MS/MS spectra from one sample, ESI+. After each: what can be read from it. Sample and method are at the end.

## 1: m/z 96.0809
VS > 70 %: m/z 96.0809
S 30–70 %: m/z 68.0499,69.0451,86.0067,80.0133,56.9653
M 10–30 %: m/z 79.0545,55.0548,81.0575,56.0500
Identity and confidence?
Ion formula C6H10N+; adduct and structure open. It comes off at 0.1 min.

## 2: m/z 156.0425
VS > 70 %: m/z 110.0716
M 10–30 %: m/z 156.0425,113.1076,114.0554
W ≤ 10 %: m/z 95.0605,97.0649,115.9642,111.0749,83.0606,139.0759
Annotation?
Tentative composition C3H11NO4P+. This spectrum alone may not be enough to confirm it. Much of the strong signal is not assigned to this ion. It comes off at 0.2 min.

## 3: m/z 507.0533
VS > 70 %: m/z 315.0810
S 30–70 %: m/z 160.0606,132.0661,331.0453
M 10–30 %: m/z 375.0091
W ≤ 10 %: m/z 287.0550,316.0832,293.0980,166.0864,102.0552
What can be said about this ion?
By mass alone: 132.0661 C5H10NO3+, 102.0552 C4H8NO2+. Tentative formulas, best first: C21H19N2O9S2+ (85% of fragment height). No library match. It comes off at 0.5 min.

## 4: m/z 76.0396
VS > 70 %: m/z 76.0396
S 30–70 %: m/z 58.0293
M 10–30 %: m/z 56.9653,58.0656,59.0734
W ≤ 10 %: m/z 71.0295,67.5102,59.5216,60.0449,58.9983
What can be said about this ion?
[M+H]+ of C2H5NO2, probably Glycine, NCC(=O)O. It comes off at 0.5 min.

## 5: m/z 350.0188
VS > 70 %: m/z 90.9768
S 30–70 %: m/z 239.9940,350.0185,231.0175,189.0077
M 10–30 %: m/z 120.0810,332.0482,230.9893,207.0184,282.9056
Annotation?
By mass alone: 120.0810 C8H10N+. Often a marker: 120.0810 (phenylalanine immonium); isomers are possible. Formula: undetermined. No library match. It comes off at 0.5 min.

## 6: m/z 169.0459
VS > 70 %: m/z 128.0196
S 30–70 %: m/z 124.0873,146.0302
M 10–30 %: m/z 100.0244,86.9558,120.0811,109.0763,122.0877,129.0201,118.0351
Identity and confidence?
Formula: undetermined. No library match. It comes off at 0.6 min.

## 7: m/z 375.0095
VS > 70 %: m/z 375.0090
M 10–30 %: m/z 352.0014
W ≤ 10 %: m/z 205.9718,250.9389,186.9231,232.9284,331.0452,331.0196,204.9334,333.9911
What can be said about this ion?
Losses from the precursor: CO2 to 331.0196. Formula: undetermined. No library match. It comes off at 0.6 min.

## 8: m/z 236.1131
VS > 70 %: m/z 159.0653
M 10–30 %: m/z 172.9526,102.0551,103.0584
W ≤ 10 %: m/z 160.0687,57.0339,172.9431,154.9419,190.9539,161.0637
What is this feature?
[M+NH4]+ of C9H14O6, probably triacetin, CC(=O)OCC(COC(C)=O)OC(C)=O. It comes off at 0.6 min.
Peak assignments: 57.0339 C3H5O+; 159.0653 C7H11O4+ (C2H7NO2 lost)
Chance of each structure for C9H14O6 [M+NH4]+: triacetin, CC(=O)OCC(COC(C)=O)OC(C)=O 0.89; something else 0.11

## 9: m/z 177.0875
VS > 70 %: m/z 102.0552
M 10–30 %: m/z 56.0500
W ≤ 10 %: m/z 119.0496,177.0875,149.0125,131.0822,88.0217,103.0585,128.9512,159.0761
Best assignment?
C6H13N2O4+; most likely C6H12N2O4 as [M+H]+. No structure assigned. Class: Carboxylic acids and derivatives. This scan alone may not settle the call. It comes off at 0.8 min.
Peak assignments: 56.0500 C3H6N+; 102.0552 C4H8NO2+ (C2H5NO2 lost); 131.0822 C5H11N2O2+ (CH2O2 lost); 159.0761 C6H11N2O3+ (H2O lost); 177.0875 C6H13N2O4+ precursor
Chance of each structure for C6H12N2O4 [M+H]+: Ethylenediaminediacetic acid, O=C(O)CNCCNCC(=O)O 0.41; 2-amino-3-(carboxymethylamino)butanoic acid, CC(NCC(=O)O)C(N)C(=O)O 0.23; 2-amino-4-(2-aminoacetyl)oxybutanoic acid, NCC(=O)OCCC(N)C(=O)O 0.05; something else 0.31

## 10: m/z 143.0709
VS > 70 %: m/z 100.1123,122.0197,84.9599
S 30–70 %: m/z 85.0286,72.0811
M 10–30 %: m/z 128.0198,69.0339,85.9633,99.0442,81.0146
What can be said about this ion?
By mass alone: 99.0442 C5H7O2+, 85.0286 C4H5O2+, 69.0339 C4H5O+. Formula: undetermined. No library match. It comes off at 0.8 min.

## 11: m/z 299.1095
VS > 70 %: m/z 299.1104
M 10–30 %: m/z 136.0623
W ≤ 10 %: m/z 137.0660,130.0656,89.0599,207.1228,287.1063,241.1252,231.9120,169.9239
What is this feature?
By mass alone: 136.0623 C5H6N5+, 89.0599 C4H9O2+. Often a marker: 136.0623 (protonated adenine), 89.0599 (polyethylene glycol unit); isomers are possible. Formula: undetermined. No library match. It comes off at 1.1 min.

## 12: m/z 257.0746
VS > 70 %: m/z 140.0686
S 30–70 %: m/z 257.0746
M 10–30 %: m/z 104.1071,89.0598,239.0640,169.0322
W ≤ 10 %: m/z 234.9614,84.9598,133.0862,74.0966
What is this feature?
C8H14N2NaO6+; most likely C8H14N2O6 as [M+Na]+. No structure assigned. It comes off at 1.2 min.
Peak assignments: 89.0598 C4H9O2+; 104.1071 C5H14NO+; 133.0862 C6H13O3+; 140.0686 C5H11NNaO2+; 239.0640 C8H12N2NaO5+ (H2O lost); 257.0746 C8H14N2NaO6+ precursor

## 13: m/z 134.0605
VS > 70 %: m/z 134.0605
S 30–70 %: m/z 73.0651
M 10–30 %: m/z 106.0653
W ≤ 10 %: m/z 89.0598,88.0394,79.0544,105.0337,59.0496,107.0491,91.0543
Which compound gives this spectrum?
C8H8NO+; most likely C8H7NO as [M+H]+. No structure assigned. It comes off at 1.5 min.

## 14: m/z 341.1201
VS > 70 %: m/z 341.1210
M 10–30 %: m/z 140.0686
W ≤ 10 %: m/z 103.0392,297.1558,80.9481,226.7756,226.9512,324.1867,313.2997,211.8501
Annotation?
Tentative composition C14H22NaO8+. This ion alone may not settle the call. It comes off at 1.5 min.

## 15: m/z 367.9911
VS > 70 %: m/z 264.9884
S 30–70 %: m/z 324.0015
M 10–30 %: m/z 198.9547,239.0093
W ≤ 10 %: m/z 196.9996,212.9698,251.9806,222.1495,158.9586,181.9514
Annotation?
Likely iron adduct ion: FeC9H14NO11+. It comes off at 1.8 min.

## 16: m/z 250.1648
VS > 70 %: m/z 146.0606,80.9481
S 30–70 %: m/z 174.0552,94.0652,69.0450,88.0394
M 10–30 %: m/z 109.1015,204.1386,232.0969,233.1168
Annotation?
By mass alone: 88.0394 C3H6NO2+, 69.0450 C3H5N2+. Formula: undetermined. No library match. It comes off at 2.2 min.

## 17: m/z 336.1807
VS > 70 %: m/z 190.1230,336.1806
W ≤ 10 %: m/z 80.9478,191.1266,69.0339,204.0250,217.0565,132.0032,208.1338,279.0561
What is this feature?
Losses from the precursor: C6H10O4 to 190.1230. Tentative formulas, best first: C18H26NO5+ (49% of fragment height). Under C18H26NO5+: assigned ions: 190.1230 C12H16NO+, 69.0339 C4H5O+. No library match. It comes off at 2.2 min.

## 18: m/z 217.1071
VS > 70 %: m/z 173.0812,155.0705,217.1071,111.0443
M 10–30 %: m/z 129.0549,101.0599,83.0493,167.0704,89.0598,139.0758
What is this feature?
Tentatively Lactone G (AA-DEG), O=C1CCCCC(=O)OCCOCCO1 (C10H16O5, [M+H]+). It comes off at 2.3 min.
Peak assignments: 83.0493 C5H7O+; 89.0598 C4H9O2+; 101.0599 C5H9O2+; 111.0443 C6H7O2+; 129.0549 C6H9O3+ (C4H8O2 lost); 139.0758 C8H11O2+ (C2H6O3 lost); 155.0705 C8H11O3+ (C2H6O2 lost); 167.0704 C9H11O3+ (CH6O2 lost); 173.0812 C8H13O4+ (C2H4O lost); 217.1071 C10H17O5+ precursor
Chance of each structure for C10H16O5 [M+H]+: Lactone G (AA-DEG), O=C1CCCCC(=O)OCCOCCO1 0.61; something else 0.39

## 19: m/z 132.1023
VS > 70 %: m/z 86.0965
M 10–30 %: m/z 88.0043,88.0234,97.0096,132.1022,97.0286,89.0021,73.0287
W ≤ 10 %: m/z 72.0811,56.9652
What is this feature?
Tentatively Leucine, CC(C)CC(N)C(=O)O or a related isomer (C6H13NO2, [M+H]+). It comes off at 2.3 min.
Peak assignments: 72.0811 C4H10N+ (C2H4O2 lost); 73.0287 C3H5O2+ (C3H9N lost); 86.0965 C5H12N+ (CH2O2 lost); 132.1022 C6H14NO2+ precursor
Chance of each structure for C6H13NO2 [M+H]+: Leucine, CC(C)CC(N)C(=O)O 0.65; Isoleucine, CCC(C)C(N)C(=O)O 0.08; something else 0.27

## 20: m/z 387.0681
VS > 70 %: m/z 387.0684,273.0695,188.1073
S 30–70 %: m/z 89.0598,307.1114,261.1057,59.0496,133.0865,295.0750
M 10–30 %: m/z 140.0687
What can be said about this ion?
Losses from the precursor: SO3 to 307.1114. Tentative formulas, best first: C15H19N2O6S2+ (91% of fragment height). If right, neutral C15H18N2O6S2, [M+H]+. Under C15H19N2O6S2+: fragments: 307.1114 C15H19N2O3S+, 295.0750 C13H15N2O4S+, 273.0695 C14H13N2O2S+, 261.1057 C14H17N2OS+, 188.1073 C12H14NO+, 133.0865 C6H13O3+, 89.0598 C4H9O2+, 59.0496 C3H7O+. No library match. It comes off at 2.5 min.

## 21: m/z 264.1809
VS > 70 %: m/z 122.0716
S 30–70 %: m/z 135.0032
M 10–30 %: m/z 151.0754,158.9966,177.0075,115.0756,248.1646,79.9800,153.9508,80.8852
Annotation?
By mass alone: 122.0716 C6H8N3+, 115.0756 C6H11O2+. Formula: undetermined. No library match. It comes off at 2.6 min.

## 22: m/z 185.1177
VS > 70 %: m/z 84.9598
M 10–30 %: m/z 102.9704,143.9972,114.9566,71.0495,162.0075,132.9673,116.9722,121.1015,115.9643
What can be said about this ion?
Ion formula C10H17O3+; adduct and structure open. This ion alone may not settle the call. Much of the strong signal is not assigned to this ion. It comes off at 2.7 min.

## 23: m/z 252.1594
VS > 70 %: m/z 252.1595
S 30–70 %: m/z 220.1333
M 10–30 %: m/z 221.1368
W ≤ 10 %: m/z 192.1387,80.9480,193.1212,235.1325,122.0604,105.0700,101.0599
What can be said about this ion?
C14H22NO3+; most likely C14H21NO3 as [M+H]+. No structure assigned. It comes off at 2.7 min.
Peak assignments: 192.1387 C12H18NO+ (C2H4O2 lost); 220.1333 C13H18NO2+ (CH4O lost); 235.1325 C14H19O3+ (NH3 lost); 252.1595 C14H22NO3+ precursor

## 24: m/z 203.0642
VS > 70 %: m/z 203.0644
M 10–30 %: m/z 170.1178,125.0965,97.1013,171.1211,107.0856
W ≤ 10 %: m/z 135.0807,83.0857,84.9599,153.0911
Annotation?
Formula: undetermined. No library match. It comes off at 2.8 min.

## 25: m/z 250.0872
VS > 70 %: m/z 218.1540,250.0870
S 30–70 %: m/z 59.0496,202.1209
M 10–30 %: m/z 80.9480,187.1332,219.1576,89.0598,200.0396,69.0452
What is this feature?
By mass alone: 89.0598 C4H9O2+, 69.0452 C3H5N2+, 59.0496 C3H7O+. Formula: undetermined. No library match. It comes off at 2.8 min.

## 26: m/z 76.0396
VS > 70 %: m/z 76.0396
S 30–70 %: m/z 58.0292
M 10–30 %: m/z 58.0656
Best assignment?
C2H6NO2+; most likely C2H5NO2 as [M+H]+. No structure assigned. Class: Carboxylic acids and derivatives. It comes off at 3.2 min.
Peak assignments: 58.0292 C2H4NO+ (H2O lost); 76.0396 C2H6NO2+ precursor
Chance of each structure for C2H5NO2 [M+H]+: Glycine, NCC(=O)O 0.45; something else 0.55

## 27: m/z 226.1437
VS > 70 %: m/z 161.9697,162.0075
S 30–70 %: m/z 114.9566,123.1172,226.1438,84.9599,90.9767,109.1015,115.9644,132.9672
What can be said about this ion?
Ion formula C12H20NO3+; adduct and structure open. This scan alone may not settle the call. Much of the strong signal is not assigned to this ion. It comes off at 3.2 min.

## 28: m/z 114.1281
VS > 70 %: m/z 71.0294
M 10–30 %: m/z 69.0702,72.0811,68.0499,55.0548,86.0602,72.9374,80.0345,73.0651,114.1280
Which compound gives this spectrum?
Tentative composition C7H16N+. May be an in-source fragment. It comes off at 3.3 min.

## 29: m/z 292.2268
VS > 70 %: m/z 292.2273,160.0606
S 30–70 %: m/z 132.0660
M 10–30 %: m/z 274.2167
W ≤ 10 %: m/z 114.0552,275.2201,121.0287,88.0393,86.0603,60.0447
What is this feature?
Tentative composition C18H30NO2+. It comes off at 3.6 min.

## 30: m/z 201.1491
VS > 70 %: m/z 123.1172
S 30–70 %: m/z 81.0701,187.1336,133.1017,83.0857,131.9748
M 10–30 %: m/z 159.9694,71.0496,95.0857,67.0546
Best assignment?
Tentative composition C11H21O3+. This scan alone may not settle the call. It comes off at 4.1 min.
Peak assignments: 67.0546 C5H7+; 71.0496 C4H7O+; 81.0701 C6H9+; 83.0857 C6H11+; 95.0857 C7H11+; 123.1172 C9H15+ (C2H6O3 lost); 133.1017 C10H13+ (CH8O3 lost); 187.1336 C10H19O3+ (CH2 lost)

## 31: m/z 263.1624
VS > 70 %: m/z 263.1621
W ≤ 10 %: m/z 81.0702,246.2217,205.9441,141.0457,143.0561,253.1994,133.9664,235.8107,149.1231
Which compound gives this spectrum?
Ion formula C14H24NaO3+; adduct and structure open. This ion alone may not settle the call. It comes off at 4.4 min.

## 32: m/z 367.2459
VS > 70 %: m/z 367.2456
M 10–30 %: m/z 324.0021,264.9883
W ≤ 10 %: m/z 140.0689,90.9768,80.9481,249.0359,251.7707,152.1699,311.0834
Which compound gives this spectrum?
Formula: undetermined. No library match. It comes off at 4.4 min.

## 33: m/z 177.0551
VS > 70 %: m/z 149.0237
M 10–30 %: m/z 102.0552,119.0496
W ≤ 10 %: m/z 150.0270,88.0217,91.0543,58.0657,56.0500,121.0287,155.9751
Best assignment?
[M+H-H2O]+ of C10H10O4, probably Monoethyl phthalate, CCOC(=O)c1ccccc1C(=O)O. It comes off at 4.5 min.
Peak assignments: 91.0543 C7H7+ (C3H2O3 lost); 119.0496 C8H7O+ (C2H2O2 lost); 149.0237 C8H5O3+ (C2H4 lost)
Chance of each structure for C10H10O4 [M+H-H2O]+: Monoethyl phthalate, CCOC(=O)c1ccccc1C(=O)O 0.74; something else 0.26

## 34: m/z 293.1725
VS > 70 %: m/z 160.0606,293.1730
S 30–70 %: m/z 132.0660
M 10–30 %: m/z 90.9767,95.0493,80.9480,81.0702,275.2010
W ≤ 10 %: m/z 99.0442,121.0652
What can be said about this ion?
Ion formula C15H26NaO4+; adduct and structure open. This ion alone may not settle the call. Much of the strong signal is not assigned to this ion. It comes off at 4.6 min.

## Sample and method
Organism: Mus musculus
MS platform: Q Exactive
Time: 10 weeks
Material: blood plasma
Project: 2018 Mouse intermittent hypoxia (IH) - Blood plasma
